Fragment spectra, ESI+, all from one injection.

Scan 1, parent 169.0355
98.035: 3 = C3H4N3O+, 99.019: 1, 100.076: 2
102.092: 1, 114.092: 2, 116.966: 4
119.002: 1, 119.951: 1, 121.950: 1
126.030: 11 = C4H4N3O2+, 126.955: 2, 130.982: 9
131.982: 2, 132.978: 2, 141.041: 28 = C4H5N4O2+
144.040: 1, 144.967: 3, 144.997: 17
145.133: 2, 145.997: 3, 146.113: 2
146.993: 7, 151.077: 6, 152.009: 7
158.118: 1, 159.121: 1, 165.006: 1
169.036: 100 = C5H5N4O3+ precursor
ID: [M+H]+ of C5H4N4O3; a weak lead is Uric acid, O=c1[nH]c(=O)c2[nH]c(O)nc2[nH]1 or something close to it. (p = 0.60). RT 0.4 min.
Ranked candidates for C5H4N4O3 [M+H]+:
- Uric acid, O=c1[nH]c(=O)c2[nH]c(O)nc2[nH]1, p=0.47
- 2,4-dihydro-1H-pyrazolo[4,3-d]pyrimidine-3,5,7-trione, O=c1[nH]c(=O)c2[nH][nH]c(=O)c2[nH]1, p=0.03
- something else, p=0.50

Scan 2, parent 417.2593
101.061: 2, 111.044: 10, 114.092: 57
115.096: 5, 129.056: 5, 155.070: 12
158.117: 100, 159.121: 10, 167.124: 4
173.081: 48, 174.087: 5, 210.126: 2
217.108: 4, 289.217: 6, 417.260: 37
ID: Candidate ion formulas, none certain: C20H37N2O7+ 0.20. RT 0.5 min.

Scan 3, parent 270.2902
100.112: 3, 114.092: 8, 114.128: 4
123.092: 29, 156.175: 100 = C10H22N+, 157.178: 12
ID: Best ion formula, uncertain: C16H36N3+. (p = 0.61). RT 0.5 min.

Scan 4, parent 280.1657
89.061: 4, 107.071: 6 = C4H11O3+, 114.092: 100 = C6H12NO+
115.095: 7, 158.120: 2, 165.141: 3
168.139: 4, 175.051: 2, 193.100: 9
219.076: 17, 237.087: 7, 245.186: 12
ID: C14H22N3O3+; most likely C14H21N3O3 as [M+H]+. No structure assigned. (p = 0.89). RT 0.5 min.

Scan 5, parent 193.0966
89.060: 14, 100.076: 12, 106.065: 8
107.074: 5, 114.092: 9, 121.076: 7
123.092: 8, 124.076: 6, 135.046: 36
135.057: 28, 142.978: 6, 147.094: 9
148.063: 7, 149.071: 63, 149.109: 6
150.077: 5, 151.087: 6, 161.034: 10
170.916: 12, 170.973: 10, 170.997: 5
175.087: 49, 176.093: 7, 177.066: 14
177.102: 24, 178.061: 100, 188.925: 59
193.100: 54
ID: Losses from the precursor: H2O to 175.087. Fragments with one fitting formula: 123.092 C7H11N2+, 121.076 C7H9N2+, 106.065 C7H8N+, 89.060 C4H9O2+. RT 0.5 min.

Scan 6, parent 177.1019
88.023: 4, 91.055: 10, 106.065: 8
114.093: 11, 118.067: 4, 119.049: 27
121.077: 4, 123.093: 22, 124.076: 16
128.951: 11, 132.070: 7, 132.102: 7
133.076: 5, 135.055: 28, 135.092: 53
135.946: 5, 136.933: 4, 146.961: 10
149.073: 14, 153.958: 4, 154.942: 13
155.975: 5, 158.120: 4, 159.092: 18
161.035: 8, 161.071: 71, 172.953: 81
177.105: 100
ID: Losses from the precursor: H2O to 159.092, C2H2O to 135.092, C3H6 to 135.055. Fragments with one fitting formula: 123.093 C7H11N2+, 114.093 C6H12NO+, 106.065 C7H8N+, 91.055 C7H7+. RT 0.5 min.

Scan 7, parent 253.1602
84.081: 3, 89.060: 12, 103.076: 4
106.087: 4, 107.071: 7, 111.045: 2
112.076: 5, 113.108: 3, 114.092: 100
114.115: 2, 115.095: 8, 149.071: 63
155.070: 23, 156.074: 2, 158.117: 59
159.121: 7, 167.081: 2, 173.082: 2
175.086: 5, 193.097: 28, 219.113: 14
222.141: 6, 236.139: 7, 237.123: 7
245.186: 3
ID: Fragments with one fitting formula: 107.071 C4H11O3+, 89.060 C4H9O2+. RT 0.5 min.

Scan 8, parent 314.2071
100.077: 4 = C5H10NO+, 103.077: 2, 105.035: 3 = C7H5O+
112.076: 9 = C6H10NO+, 114.092: 33 = C6H12NO+, 123.092: 10 = C7H11N2+
145.111: 2, 149.060: 16 = C9H9O2+, 149.072: 4 = C8H9N2O+
156.102: 73 = C8H14NO2+, 157.106: 6, 158.118: 37 = C8H16NO2+
176.128: 5 = C8H18NO3+, 183.115: 4, 216.123: 6 = C10H18NO4+
287.167: 3, 287.196: 52 = C14H27N2O4+, 288.200: 12
314.207: 100 = C15H28N3O4+ precursor
ID: Best ion formula, uncertain: C15H28N3O4+. The call may need more than this one scan. (p = 0.65). RT 0.6 min.
Ranked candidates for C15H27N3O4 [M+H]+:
- Val-Val-Pro, CC(C)C(N)C(=O)NC(C(=O)N1CCCC1C(=O)O)C(C)C, p=0.18
- something else, p=0.82

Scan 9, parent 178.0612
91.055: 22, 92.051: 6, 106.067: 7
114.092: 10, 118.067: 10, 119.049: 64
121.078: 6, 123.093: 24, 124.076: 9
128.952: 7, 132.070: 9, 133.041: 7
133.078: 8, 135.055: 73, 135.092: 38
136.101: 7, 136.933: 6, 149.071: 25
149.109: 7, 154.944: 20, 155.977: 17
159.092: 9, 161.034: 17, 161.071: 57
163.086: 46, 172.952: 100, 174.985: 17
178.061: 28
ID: Ion formula C8H8N3O2+; adduct and structure open. RT 0.6 min.

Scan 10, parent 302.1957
81.071: 5 = C6H9+, 84.082: 7 = C5H10N+, 85.066: 2
100.077: 5 = C5H10NO+, 101.061: 2, 102.092: 66 = C5H12NO+
114.092: 92 = C6H12NO+, 115.096: 2, 123.117: 19 = C9H15+
126.092: 2, 128.109: 7 = C7H14NO+, 142.124: 2
145.050: 14 = C6H9O4+, 145.112: 5, 155.072: 6
156.140: 2, 158.118: 65 = C8H16NO2+, 159.122: 4
162.076: 16 = C6H12NO4+, 172.099: 9, 172.133: 9 = C9H18NO2+
173.082: 2, 202.107: 53 = C9H16NO4+, 203.113: 5
226.897: 5, 245.190: 6, 275.030: 6
302.196: 100 = C15H28NO5+ precursor
ID: C15H28NO5+; most likely C15H27NO5 as [M+H]+. No structure assigned. A better scan would help confirm this. (p = 0.75). RT 0.6 min.
Ranked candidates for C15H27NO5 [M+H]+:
- CC1(C)CC(O)CC(C)(C)N1CCOC(=O)CCC(=O)O, p=0.42
- something else, p=0.58

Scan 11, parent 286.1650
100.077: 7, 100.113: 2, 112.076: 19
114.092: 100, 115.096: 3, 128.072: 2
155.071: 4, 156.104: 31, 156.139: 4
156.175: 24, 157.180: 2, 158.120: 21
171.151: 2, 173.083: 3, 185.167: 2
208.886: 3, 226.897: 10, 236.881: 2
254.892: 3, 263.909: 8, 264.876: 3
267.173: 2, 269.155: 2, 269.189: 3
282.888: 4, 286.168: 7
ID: Fragments with one fitting formula: 156.175 C10H22N+, 100.077 C5H10NO+. RT 0.6 min.

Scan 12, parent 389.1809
83.050: 6 = C5H7O+, 101.060: 3, 111.044: 12 = C6H7O2+
114.092: 10, 127.076: 4, 129.055: 4 = C6H9O3+
149.023: 100 = C8H5O3+, 155.070: 82, 156.073: 8
158.117: 4, 167.034: 10 = C8H7O4+, 173.081: 27
174.084: 2, 217.107: 14 = C10H17O5+, 261.133: 3
345.153: 5 = C16H25O8+, 389.180: 28 = C18H29O9+ precursor
ID: [M+H]+ of C18H28O9; best candidate, uncertain: 1,4,7,14,17-pentaoxacyclotricosane-8,13,18,23-tetrone, O=C1CCCCC(=O)OCCOC(=O)CCCCC(=O)OCCOCCO1. (p = 0.64). RT 0.6 min.
Ranked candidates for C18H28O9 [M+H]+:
- 1,4,7,14,17-pentaoxacyclotricosane-8,13,18,23-tetrone, O=C1CCCCC(=O)OCCOC(=O)CCCCC(=O)OCCOCCO1, p=0.64
- something else, p=0.36

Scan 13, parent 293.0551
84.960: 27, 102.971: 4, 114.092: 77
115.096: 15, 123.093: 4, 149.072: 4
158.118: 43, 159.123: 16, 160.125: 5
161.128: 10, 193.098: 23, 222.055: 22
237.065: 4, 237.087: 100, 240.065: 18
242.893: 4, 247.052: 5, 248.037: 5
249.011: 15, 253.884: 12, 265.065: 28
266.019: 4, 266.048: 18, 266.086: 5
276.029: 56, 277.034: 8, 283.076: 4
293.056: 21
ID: Probably not a sample metabolite as such: iron adduct ion, FeC10H18N2O3Na+. A better scan would help confirm this. (p = 0.79). RT 0.6 min.

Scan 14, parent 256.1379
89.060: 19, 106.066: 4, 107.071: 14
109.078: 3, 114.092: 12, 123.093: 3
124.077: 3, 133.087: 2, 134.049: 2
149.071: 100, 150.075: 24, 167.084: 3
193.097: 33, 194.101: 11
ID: C12H19N2O4+; most likely C12H18N2O4 as [M+H]+. No structure assigned. The selected precursor is its M+1 isotope peak. (p = 0.76). RT 0.6 min.

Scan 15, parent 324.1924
84.081: 3, 85.029: 3, 111.044: 3
114.092: 100 = C6H12NO+, 115.095: 7, 155.070: 6
158.117: 15 = C8H16NO2+, 173.081: 7, 174.084: 2
176.128: 4 = C8H18NO3+, 193.097: 10 = C10H13N2O2+, 217.107: 11
218.110: 4, 262.014: 6, 280.025: 6
324.191: 65 = C16H26N3O4+ precursor
ID: C16H26N3O4+; most likely C16H25N3O4 as [M+H]+. No structure assigned. (p = 0.89). RT 0.7 min.

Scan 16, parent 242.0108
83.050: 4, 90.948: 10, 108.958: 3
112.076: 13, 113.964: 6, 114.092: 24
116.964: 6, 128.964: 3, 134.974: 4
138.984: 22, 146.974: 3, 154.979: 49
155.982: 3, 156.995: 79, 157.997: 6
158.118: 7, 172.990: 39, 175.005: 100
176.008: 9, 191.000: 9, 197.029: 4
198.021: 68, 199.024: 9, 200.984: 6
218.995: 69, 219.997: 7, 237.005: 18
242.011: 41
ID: Probably not a sample metabolite as such: iron adduct ion, FeC8H12NO4+. (p = 0.91). RT 0.7 min.

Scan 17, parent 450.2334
83.050: 5 = C5H7O+, 111.044: 12 = C6H7O2+, 127.077: 4
129.056: 3, 155.070: 100, 156.074: 11
158.120: 3, 173.083: 19, 217.107: 20 = C10H17O5+
218.113: 2, 261.138: 3, 289.216: 4
345.160: 3, 389.180: 11 = C18H29O9+, 390.190: 3
433.150: 4, 433.206: 77 = C20H33O10+, 434.210: 25
435.220: 4
ID: [M+NH4]+ of C20H32O10, probably 1,4,7,14,17,20-hexaoxacyclohexacosane-8,13,21,26-tetrone, O=C1CCCCC(=O)OCCOCCOC(=O)CCCCC(=O)OCCOCCO1. Class: Carboxylic acids and derivatives. (p = 0.74). RT 0.8 min.
Ranked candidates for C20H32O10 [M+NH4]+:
- 1,4,7,14,17,20-hexaoxacyclohexacosane-8,13,21,26-tetrone, O=C1CCCCC(=O)OCCOCCOC(=O)CCCCC(=O)OCCOCCO1, p=0.74
- something else, p=0.26

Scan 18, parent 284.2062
81.071: 3, 85.102: 5 = C6H13+, 89.060: 41 = C4H9O2+
95.087: 3, 100.077: 2, 103.076: 4 = C5H11O2+
112.077: 12, 114.092: 100, 115.096: 4
133.088: 32 = C6H13O3+, 149.134: 3, 152.058: 5
153.093: 4, 156.176: 3, 158.117: 40
159.122: 4, 170.155: 8 = C10H20NO+, 177.115: 5
177.206: 2, 219.079: 12, 223.023: 3
239.149: 51 = C10H23O6+, 240.156: 9, 258.814: 2
259.168: 4, 261.003: 10, 267.013: 5
267.174: 3
ID: Best ion formula, uncertain: C12H30NO6+. Class: Organooxygen compounds. A better scan would help confirm this. (p = 0.80). RT 0.8 min.

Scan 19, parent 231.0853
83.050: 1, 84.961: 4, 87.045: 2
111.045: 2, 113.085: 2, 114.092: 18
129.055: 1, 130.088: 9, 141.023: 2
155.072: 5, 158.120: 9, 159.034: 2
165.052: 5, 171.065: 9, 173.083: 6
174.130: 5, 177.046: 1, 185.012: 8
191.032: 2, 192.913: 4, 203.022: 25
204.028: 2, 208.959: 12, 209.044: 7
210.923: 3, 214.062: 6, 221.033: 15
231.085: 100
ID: Best ion formula, uncertain: C9H12N4NaO2+. A better scan would help confirm this. RT 0.9 min.

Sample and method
Source: Homo sapiens
MS platform: Q Exactive
Study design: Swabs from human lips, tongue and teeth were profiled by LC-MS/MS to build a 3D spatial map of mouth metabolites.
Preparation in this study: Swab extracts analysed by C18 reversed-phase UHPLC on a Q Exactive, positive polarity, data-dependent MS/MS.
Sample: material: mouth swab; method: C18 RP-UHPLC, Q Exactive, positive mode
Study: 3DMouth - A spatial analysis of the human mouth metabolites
Keywords: Human, Swab, Mouth, Teeth
